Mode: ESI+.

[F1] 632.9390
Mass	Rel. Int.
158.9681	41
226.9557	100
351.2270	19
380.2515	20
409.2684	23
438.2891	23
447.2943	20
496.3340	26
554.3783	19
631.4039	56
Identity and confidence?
Reads as inorganic or metal-containing ion. A better scan would help confirm this. Estimated probability 0.66. It comes off at 701 s.

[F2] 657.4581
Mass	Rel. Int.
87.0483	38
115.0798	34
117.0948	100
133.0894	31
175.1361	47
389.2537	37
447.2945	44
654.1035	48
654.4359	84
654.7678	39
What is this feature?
Tentative composition C34H66NaO10+. This spectrum alone may not be enough to confirm it. Some main peaks are unassigned, so the spectrum may be mixed. It comes off at 548 s.

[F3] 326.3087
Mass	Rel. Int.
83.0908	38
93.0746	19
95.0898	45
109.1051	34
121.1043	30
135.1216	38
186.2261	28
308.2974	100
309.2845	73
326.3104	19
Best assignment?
Tentative composition C20H40NO2+. Some main peaks are unassigned, so the spectrum may be mixed. It comes off at 459 s.

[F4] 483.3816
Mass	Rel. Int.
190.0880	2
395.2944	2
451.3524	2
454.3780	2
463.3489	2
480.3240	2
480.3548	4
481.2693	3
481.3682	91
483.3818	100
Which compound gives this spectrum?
Tentative composition C30H52NaO3+. A better scan would help confirm this. It comes off at 470 s.

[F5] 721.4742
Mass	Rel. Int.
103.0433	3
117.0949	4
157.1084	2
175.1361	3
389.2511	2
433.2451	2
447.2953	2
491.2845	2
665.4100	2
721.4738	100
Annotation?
Precursor loses C4H8 to 665.4100. It comes off at 476 s.

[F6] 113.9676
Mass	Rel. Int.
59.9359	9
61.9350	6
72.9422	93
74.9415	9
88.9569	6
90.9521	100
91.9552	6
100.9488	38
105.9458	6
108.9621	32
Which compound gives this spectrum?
Reads as inorganic or metal-containing ion. Estimated probability 0.80. It comes off at 747 s.

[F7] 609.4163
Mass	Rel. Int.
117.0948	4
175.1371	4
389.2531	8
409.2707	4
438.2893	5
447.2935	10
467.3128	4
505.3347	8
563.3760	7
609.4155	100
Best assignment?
Precursor loses C2H6O to 563.3760. It comes off at 598 s.

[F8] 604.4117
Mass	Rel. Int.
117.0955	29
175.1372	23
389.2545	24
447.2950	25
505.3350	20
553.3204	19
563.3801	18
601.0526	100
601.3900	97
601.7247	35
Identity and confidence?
Tentative composition C28H62NO10S+. This spectrum alone may not be enough to confirm it. It comes off at 481 s.

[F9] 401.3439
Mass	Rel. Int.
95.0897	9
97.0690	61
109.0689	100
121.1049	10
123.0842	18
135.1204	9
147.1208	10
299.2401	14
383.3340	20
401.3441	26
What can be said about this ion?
Ion C27H45O2+, likely [M+H]+ of C27H44O2; structure open. Some main peaks are unassigned, so the spectrum may be mixed. It comes off at 471 s.

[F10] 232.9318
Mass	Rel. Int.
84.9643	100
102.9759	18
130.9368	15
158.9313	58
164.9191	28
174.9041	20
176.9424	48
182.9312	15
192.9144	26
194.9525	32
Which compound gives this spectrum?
Reads as inorganic or metal-containing ion. Estimated probability 0.80. It comes off at 750 s.

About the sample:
Species: Mus musculus
Instrument: impact
Preparation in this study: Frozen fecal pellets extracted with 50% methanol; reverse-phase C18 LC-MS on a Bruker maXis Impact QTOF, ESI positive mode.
Sample metadata: health: Chagas disease (infected); material: feces; infection phase: post; treatment: Trypanosoma cruzi infection (CL+Luc); latitude and longitude as deposited: 32.84 N, 117.26 W; time: day 24 post-infection; method: LC-MS C18 positive ESI, maXis Impact; extract: 50% methanol
Keywords: Chagas, fecal, Trypanosoma cruzi
